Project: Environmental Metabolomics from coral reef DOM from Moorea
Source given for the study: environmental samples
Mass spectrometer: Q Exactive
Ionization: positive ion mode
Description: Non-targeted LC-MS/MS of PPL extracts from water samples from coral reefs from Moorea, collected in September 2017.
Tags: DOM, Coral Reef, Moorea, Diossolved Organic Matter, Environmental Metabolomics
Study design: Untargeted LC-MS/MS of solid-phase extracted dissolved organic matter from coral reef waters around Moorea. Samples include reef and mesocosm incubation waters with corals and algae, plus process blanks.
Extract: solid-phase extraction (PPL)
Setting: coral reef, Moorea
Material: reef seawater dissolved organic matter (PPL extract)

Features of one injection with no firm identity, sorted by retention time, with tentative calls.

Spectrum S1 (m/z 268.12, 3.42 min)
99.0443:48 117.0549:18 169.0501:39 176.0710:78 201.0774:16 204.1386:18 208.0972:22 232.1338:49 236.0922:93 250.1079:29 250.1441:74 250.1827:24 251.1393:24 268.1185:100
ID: Low-mass fragments fit 169.0501 C8H9O4+, 117.0549 C5H9O3+, 99.0443 C5H7O2+. Formula: undetermined. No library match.

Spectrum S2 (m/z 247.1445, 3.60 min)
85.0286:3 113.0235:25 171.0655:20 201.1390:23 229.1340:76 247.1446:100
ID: Formula: undetermined. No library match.

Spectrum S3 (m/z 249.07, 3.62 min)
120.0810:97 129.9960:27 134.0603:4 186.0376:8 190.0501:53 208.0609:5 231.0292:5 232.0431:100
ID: Low-mass fragments fit 120.0810 C8H10N+. Formula: undetermined. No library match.

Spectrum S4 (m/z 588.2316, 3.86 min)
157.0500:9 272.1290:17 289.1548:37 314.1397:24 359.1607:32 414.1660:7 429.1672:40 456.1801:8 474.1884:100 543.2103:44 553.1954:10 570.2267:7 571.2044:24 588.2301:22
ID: Low-mass fragments fit 157.0500 C7H9O4+. Formula: undetermined. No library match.

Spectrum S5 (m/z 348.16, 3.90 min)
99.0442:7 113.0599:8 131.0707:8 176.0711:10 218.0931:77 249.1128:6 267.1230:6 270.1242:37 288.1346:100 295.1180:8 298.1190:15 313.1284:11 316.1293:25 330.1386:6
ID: Low-mass fragments fit 131.0707 C6H11O3+, 113.0599 C6H9O2+, 99.0442 C5H7O2+. Formula: undetermined. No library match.

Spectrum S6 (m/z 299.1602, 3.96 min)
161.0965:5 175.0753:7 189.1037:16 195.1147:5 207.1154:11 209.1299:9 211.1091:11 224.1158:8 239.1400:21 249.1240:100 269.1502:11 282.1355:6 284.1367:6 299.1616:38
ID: Formula: undetermined. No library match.

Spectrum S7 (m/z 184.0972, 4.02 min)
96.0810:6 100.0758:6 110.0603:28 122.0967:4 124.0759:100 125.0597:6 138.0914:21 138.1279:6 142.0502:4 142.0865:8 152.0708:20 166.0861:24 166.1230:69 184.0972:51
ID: Low-mass fragments fit 152.0708 C8H10NO2+, 142.0865 C7H12NO2+, 138.0914 C8H12NO+, 125.0597 C7H9O2+, 124.0759 C7H10NO+, 110.0603 C6H8NO+, 100.0758 C5H10NO+, 96.0810 C6H10N+. Formula: undetermined. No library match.

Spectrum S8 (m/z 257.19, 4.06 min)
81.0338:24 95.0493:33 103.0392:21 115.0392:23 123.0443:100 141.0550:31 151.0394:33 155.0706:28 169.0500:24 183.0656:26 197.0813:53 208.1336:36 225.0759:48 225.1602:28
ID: Low-mass fragments fit 95.0493 C6H7O+, 81.0338 C5H5O+. Formula: undetermined. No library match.
